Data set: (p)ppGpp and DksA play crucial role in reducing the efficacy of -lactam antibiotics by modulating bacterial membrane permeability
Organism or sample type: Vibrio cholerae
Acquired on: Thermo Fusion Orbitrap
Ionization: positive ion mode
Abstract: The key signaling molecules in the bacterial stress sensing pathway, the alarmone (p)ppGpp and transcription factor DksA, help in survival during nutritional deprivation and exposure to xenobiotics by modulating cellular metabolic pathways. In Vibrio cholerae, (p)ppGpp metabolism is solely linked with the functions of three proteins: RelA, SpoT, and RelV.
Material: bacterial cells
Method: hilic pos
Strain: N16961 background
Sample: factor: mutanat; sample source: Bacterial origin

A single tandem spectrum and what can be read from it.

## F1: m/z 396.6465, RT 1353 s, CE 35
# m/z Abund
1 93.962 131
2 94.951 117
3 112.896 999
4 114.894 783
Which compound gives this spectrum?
Reads as inorganic or metal-containing ion. A better scan would help confirm this. (p = 0.78)
